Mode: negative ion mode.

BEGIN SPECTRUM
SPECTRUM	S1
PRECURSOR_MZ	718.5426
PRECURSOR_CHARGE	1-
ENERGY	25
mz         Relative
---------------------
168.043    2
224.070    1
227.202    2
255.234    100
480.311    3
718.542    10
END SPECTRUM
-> Likely the lipid PE 34:0 (C39H78NO8P, [M-H]-). Confidence 0.89. RT = 10.4 min.
Peaks:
- 718.542 C39H77NO8P- (precursor)
- 255.234 C16H31O2-

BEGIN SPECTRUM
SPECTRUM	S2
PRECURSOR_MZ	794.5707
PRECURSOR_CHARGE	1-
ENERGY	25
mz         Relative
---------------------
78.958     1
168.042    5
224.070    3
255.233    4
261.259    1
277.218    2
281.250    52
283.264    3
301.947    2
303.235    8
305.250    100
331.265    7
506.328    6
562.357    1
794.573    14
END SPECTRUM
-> Ion C45H81NO8P-, likely [M-H]- of C45H82NO8P; structure open. Class: Glycerophospholipids. Confidence 0.99. RT = 10.4 min.
Peaks:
- 794.573 C45H81NO8P- (precursor)
- 506.328 C25H49NO7P-
- 331.265 C22H35O2-
- 305.250 C20H33O2-
- 303.235 C20H31O2-
- 281.250 C18H33O2-
- 255.233 C16H31O2-
Candidates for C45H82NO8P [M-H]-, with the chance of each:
- PE-NMe2(20:3(5Z,8Z,11Z)/18:1(11Z)), CCCCCCC=CCCCCCCCCCC(=O)OC(COC(=O)CCCC=CCC=CCC=CCCCCCCCC)COP(=O)(O)OCCN(C)C: 0.20
- PE-NMe2(18:1(11Z)/20:3(8Z,11Z,14Z)), CCCCCC=CCC=CCC=CCCCCCCC(=O)OC(COC(=O)CCCCCCCCCC=CCCCCCC)COP(=O)(O)OCCN(C)C: 0.16
- not listed: 0.64

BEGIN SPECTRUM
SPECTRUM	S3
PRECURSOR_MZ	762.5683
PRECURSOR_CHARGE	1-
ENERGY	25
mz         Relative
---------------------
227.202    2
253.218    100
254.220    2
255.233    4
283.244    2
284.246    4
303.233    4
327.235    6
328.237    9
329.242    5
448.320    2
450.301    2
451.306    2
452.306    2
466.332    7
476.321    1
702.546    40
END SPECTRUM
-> A weak lead: PC O-32:1, C40H80NO7P, [M+HCOO]-. Confidence 0.70. RT = 10.4 min.
Peaks:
- 702.546 C39H77NO7P- (loss of C2H4O2)
- 466.332 C23H49NO6P-
- 303.233 C20H31O2-
- 253.218 C16H29O2-

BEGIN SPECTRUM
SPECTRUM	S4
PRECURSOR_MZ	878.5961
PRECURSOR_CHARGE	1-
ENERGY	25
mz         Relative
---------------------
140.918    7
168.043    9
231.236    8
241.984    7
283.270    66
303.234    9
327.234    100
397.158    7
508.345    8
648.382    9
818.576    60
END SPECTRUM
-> A weak lead: PC 40:6, C48H84NO8P, [M+HCOO]-. RT = 10.5 min

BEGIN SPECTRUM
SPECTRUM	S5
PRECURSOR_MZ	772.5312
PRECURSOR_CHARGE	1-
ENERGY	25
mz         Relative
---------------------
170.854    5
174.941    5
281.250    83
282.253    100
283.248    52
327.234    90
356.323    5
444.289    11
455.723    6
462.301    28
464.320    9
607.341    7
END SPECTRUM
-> Ion formula C45H75NO7P-; adduct and structure open. Class: Glycerophospholipids. Confidence 0.95. RT = 10.5 min.
Peaks:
- 464.320 C30H42NO3-
- 462.301 C23H45NO6P-
- 444.289 C23H43NO5P-
- 327.234 C22H31O2-
- 281.250 C18H33O2-

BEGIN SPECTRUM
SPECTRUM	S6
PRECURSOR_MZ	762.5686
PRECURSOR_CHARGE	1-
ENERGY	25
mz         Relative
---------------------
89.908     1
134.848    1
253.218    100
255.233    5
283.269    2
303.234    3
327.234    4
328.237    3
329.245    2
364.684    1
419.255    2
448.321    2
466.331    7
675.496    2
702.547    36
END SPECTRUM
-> A weak lead: PC O-32:1, C40H80NO7P, [M+HCOO]-. Confidence 0.66. RT = 10.5 min.
Peaks:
- 702.547 C39H77NO7P- (loss of C2H4O2)
- 466.331 C23H49NO6P-
- 253.218 C16H29O2-

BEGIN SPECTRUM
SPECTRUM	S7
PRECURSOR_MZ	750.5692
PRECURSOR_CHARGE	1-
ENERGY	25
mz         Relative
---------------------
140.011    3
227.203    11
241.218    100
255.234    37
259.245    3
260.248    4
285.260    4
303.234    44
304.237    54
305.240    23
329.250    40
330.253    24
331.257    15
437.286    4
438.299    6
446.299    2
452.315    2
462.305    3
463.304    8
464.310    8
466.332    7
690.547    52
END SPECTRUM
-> A weak lead: PC O-31:0, C39H80NO7P, [M+HCOO]-. Confidence 0.53. The spectrum may be mixed. RT = 10.5 min.
Peaks:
- 690.547 C38H77NO7P- (loss of C2H4O2)
- 466.332 C23H49NO6P-
- 438.299 C21H45NO6P-
- 329.250 C22H33O2-
- 303.234 C20H31O2-
- 255.234 C16H31O2-
- 241.218 C15H29O2-
- 227.203 C14H27O2-

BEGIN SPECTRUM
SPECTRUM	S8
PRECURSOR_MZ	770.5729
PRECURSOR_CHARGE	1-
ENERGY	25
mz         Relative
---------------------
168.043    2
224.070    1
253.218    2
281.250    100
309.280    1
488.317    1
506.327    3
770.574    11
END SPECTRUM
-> Ion C43H81NO8P-, likely [M-H]- of C43H82NO8P; structure open. Class: Glycerophospholipids. Confidence 0.97. RT = 10.5 min.
Peaks:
- 770.574 C43H81NO8P- (precursor)
- 281.250 C18H33O2-
Candidates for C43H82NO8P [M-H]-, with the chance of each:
- PE-NMe2(18:1(11Z)/18:1(9Z)), CCCCCCC=CCCCCCCCCCC(=O)OCC(COP(=O)(O)OCCN(C)C)OC(=O)CCCCCCCC=CCCCCCCCC: 0.11
- not listed: 0.89

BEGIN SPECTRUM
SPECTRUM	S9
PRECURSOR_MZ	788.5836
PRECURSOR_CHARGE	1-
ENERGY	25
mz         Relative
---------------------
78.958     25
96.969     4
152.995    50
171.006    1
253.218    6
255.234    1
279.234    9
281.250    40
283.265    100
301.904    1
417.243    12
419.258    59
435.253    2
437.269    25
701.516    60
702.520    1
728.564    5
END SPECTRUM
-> Ion C43H83NO9P-, likely [M-H]- of C43H84NO9P; structure open. Class: Glycerophospholipids. Confidence 0.82. The spectrum may be mixed. RT = 10.6 min.
Peaks:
- 728.564 C41H79NO7P- (loss of C2H4O2)
- 701.516 C39H74O8P- (loss of C4H9NO)
- 437.269 C21H42O7P-
- 419.258 C21H40O6P-
- 417.243 C21H38O6P-
- 283.265 C18H35O2-
- 281.250 C18H33O2-
- 279.234 C18H31O2-
- 253.218 C16H29O2-
- 152.995 C3H6O5P-

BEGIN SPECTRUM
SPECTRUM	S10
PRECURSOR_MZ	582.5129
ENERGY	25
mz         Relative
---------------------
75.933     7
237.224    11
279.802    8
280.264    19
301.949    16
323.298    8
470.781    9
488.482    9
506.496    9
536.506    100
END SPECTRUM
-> Ion formula C35H68NO5-; adduct and structure open. Class: Sphingolipids. This scan alone may not settle the call. Confidence 0.98. RT = 10.6 min.
Peaks:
- 536.506 C34H66NO3- (loss of CH2O2)
- 506.496 C33H64NO2- (loss of C2H4O3)
- 237.224 C16H29O-

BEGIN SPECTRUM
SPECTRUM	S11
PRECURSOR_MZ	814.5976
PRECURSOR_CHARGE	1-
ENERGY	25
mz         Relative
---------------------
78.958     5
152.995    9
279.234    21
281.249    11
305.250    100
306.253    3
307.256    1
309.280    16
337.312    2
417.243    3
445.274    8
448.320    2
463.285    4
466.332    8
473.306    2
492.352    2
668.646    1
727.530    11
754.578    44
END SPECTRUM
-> A weak lead: PC O-36:3, C44H84NO7P, [M+HCOO]-. Confidence 0.55. RT = 10.6 min.
Peaks:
- 754.578 C43H81NO7P- (loss of C2H4O2)
- 727.530 C41H76O8P- (loss of C4H9NO)
- 466.332 C23H49NO6P-
- 445.274 C23H42O6P-
- 309.280 C20H37O2-
- 305.250 C20H33O2-
- 281.249 C18H33O2-
- 279.234 C18H31O2-
- 152.995 C3H6O5P-

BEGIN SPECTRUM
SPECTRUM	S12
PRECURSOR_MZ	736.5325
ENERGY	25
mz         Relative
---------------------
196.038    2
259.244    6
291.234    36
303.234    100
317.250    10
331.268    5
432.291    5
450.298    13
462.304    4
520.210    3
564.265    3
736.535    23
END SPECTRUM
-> Best ion formula, uncertain: C42H75NO7P-. RT = 10.6 min.
Peaks:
- 736.535 C42H75NO7P- (precursor)
- 432.291 C22H43NO5P-
- 317.250 C21H33O2-
- 303.234 C20H31O2-
- 291.234 C19H31O2-
- 259.244 C19H31-

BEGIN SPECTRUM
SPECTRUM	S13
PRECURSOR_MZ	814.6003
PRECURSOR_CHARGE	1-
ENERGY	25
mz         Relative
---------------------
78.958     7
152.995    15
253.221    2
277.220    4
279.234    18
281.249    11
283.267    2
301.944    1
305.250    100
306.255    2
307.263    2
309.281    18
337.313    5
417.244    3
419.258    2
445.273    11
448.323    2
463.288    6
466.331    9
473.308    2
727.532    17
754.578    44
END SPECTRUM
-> A weak lead: PC O-36:3, C44H84NO7P, [M+HCOO]-. Confidence 0.55. RT = 10.7 min.
Peaks:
- 754.578 C43H81NO7P- (loss of C2H4O2)
- 727.532 C41H76O8P- (loss of C4H9NO)
- 466.331 C23H49NO6P-
- 445.273 C23H42O6P-
- 337.313 C22H41O2-
- 309.281 C20H37O2-
- 305.250 C20H33O2-
- 281.249 C18H33O2-
- 279.234 C18H31O2-
- 152.995 C3H6O5P-

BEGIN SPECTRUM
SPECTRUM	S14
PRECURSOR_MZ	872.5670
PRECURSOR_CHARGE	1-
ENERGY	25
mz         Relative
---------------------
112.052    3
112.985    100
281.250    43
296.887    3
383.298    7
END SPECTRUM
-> Best ion formula, uncertain: C44H82F3NO10P-. Class: Glycerophospholipids. This ion alone may not settle the call. Confidence 0.90. RT = 10.8 min.
Peaks:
- 281.250 C18H33O2-

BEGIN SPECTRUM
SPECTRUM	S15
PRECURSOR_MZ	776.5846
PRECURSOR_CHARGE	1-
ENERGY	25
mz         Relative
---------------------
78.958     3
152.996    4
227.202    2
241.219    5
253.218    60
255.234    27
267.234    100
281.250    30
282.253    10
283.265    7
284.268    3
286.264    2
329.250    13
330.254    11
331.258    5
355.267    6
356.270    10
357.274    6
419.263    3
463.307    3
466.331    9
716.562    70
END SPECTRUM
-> A weak lead: PC O-33:1, C41H82NO7P, [M+HCOO]-. Confidence 0.64. RT = 10.8 min.
Peaks:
- 716.562 C40H79NO7P- (loss of C2H4O2)
- 466.331 C23H49NO6P-
- 329.250 C22H33O2-
- 283.265 C18H35O2-
- 281.250 C18H33O2-
- 267.234 C17H31O2-
- 255.234 C16H31O2-
- 253.218 C16H29O2-
- 241.219 C15H29O2-

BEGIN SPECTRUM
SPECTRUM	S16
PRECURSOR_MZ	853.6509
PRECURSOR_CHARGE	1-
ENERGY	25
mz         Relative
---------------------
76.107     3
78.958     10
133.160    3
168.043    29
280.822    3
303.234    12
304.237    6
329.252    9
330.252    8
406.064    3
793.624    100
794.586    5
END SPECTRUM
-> Likely the lipid SM 42:4;O2 (C47H89N2O6P, [M+HCOO]-). Confidence 0.85. RT = 10.8 min.
Peaks:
- 793.624 C46H86N2O6P- (loss of C2H4O2)
- 303.234 C20H31O2-
- 168.043 C4H11NO4P-

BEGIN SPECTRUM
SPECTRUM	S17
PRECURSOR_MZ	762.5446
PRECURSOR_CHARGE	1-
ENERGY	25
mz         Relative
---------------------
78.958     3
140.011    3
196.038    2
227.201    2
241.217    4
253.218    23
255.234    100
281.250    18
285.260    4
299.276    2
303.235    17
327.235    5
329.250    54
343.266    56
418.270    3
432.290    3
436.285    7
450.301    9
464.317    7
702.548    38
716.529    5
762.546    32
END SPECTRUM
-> Best ion formula, uncertain: C44H77NO7P-. Confidence 0.66. RT = 10.9 min.
Peaks:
- 762.546 C44H77NO7P- (precursor)
- 464.317 C23H47NO6P-
- 450.301 C22H45NO6P-
- 436.285 C21H43NO6P-
- 343.266 C23H35O2-
- 329.250 C22H33O2-
- 303.235 C20H31O2-
- 285.260 C21H33-
- 281.250 C18H33O2-
- 255.234 C16H31O2-
- 253.218 C16H29O2-

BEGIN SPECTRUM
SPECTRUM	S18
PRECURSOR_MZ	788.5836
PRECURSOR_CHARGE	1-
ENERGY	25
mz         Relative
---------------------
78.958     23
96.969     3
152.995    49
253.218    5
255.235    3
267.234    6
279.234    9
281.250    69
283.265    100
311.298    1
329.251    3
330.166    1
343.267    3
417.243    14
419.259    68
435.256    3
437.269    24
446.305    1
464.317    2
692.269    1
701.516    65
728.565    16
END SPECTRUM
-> Best ion formula, uncertain: C43H83NO9P-. Class: Glycerophospholipids. Confidence 0.82. The spectrum may be mixed. RT = 10.9 min.
Peaks:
- 701.516 C39H74O8P- (loss of C4H9NO)
- 437.269 C21H42O7P-
- 419.259 C21H40O6P-
- 417.243 C21H38O6P-
- 283.265 C18H35O2-
- 281.250 C18H33O2-
- 279.234 C18H31O2-
- 267.234 C17H31O2-
- 253.218 C16H29O2-
- 152.995 C3H6O5P-

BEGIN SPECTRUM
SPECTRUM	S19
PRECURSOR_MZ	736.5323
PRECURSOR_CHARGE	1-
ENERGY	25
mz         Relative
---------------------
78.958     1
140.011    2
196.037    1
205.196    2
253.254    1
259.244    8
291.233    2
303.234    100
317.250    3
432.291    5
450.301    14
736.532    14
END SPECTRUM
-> Best ion formula, uncertain: C42H75NO7P-. RT = 10.9 min.
Peaks:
- 736.532 C42H75NO7P- (precursor)
- 450.301 C22H45NO6P-
- 303.234 C20H31O2-
- 259.244 C19H31-

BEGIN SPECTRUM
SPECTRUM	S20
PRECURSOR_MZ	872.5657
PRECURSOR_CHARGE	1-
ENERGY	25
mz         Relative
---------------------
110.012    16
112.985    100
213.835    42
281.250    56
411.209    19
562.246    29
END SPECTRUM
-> Likely the lipid PC 34:1 (C42H82NO8P, [M+CF3COO]-). This ion alone may not settle the call. Confidence 0.73. RT = 10.9 min.
Peaks:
- 281.250 C18H33O2-

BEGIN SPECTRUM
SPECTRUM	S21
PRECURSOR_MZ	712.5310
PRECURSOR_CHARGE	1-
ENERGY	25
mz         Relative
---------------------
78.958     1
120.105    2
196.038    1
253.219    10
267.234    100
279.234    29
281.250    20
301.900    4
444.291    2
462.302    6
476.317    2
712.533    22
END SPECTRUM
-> Best ion formula, uncertain: C40H75NO7P-. RT = 10.9 min.
Peaks:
- 712.533 C40H75NO7P- (precursor)
- 281.250 C18H33O2-
- 279.234 C18H31O2-
- 267.234 C17H31O2-
- 253.219 C16H29O2-

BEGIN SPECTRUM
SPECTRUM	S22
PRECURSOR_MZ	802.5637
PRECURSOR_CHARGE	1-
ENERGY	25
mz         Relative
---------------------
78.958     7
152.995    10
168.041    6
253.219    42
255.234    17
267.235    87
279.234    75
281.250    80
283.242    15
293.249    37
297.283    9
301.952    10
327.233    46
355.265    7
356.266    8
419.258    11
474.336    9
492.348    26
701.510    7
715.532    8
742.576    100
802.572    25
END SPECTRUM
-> Ion C43H81NO10P-, likely [M-H]- of C43H82NO10P; structure open. Class: Glycerophospholipids. Confidence 0.87. The spectrum may be mixed. RT = 10.9 min.
Peaks:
- 802.572 C43H81NO10P- (precursor)
- 715.532 C40H76O8P- (loss of C3H5NO2)
- 492.348 C25H51NO6P-
- 474.336 C25H49NO5P-
- 419.258 C21H40O6P-
- 355.265 C24H35O2-
- 327.233 C22H31O2-
- 293.249 C19H33O2-
- 281.250 C18H33O2-
- 279.234 C18H31O2-
- 267.235 C17H31O2-
- 255.234 C16H31O2-
- 253.219 C16H29O2-
- 152.995 C3H6O5P-

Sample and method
Source: Homo sapiens
Mass spectrometer: ABI Sciex 6600 TripleTOF
Preparation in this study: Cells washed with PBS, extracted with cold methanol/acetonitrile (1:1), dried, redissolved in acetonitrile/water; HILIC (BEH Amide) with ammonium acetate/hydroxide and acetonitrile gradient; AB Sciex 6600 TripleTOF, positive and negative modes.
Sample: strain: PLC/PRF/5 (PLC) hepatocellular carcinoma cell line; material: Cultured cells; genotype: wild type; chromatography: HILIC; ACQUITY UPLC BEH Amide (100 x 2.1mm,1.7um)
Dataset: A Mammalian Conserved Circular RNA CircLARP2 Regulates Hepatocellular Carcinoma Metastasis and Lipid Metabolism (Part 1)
